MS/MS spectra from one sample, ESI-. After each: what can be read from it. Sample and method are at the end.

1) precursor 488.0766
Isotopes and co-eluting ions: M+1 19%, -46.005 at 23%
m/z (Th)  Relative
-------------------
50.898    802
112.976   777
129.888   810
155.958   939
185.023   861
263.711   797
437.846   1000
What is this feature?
Reads as inorganic or metal-containing ion. tR 0.4 min. Energy setting: 57.

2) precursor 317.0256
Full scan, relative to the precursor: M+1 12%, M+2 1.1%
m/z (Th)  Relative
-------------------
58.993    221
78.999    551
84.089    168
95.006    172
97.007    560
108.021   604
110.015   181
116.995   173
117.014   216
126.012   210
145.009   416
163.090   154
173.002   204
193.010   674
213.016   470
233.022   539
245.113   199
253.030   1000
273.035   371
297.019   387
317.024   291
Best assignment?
Tentative composition C11H7F6O4-. tR 0.4 min. Energy setting: 57.
Ranked candidates for C11H8F6O4 [M-H]-: 2,5-bis(2,2,2-trifluoroethoxy)benzoic acid, O=C(O)c1cc(OCC(F)(F)F)ccc1OCC(F)(F)F, p=43%; something else, p=57%
Peak assignments: 317.024 = C11H7F6O4- (precursor); 297.019 = C11H6F5O4- (HF lost); 273.035 = C10H7F6O2- (CO2 lost); 116.995 = C5F3-; 97.007 = C5H2FO-; 58.993 = C2FO-

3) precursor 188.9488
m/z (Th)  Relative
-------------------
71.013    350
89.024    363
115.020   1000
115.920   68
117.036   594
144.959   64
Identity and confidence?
No confident formula. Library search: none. The spectrum may be mixed. tR 1.0 min. Energy setting: 57.

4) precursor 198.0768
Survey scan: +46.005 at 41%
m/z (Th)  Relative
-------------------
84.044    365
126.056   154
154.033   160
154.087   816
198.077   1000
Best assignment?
C9H12NO4-; most likely C9H13NO4 as [M-H]-. No structure assigned. tR 1.0 min. Energy setting: 57.
Ranked candidates for C9H13NO4 [M-H]-: NCC12CCC(C(=O)O)(CC(=O)C1)O2 (in silico), p=7%; 2-Amino-4-methylbicyclo[3.1.0]hexane-2,6-dicarboxylicacid, CC1CC(N)(C(=O)O)C2C(C(=O)O)C12, p=5%; something else, p=88%
Peak assignments: 198.077 = C9H12NO4- (precursor); 154.087 = C8H12NO2- (CO2 lost); 126.056 = C6H8NO2- (C3H4O2 lost); 84.044 = C4H6NO-

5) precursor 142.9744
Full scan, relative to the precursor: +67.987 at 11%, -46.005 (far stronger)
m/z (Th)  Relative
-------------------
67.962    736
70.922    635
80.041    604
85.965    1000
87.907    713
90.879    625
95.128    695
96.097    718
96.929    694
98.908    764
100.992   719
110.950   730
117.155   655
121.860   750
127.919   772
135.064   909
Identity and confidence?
Reads as inorganic or metal-containing ion. tR 2.9 min. Energy setting: 57.

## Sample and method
Instrument: Thermo Q Exactive HF hybrid Orbitrap
Treatment: Flecainidehydrochloride
Medium: Brain Heart Infusion
Material: bacterial growth medium
Run type: medium control
Dose: 20 µM
Sample: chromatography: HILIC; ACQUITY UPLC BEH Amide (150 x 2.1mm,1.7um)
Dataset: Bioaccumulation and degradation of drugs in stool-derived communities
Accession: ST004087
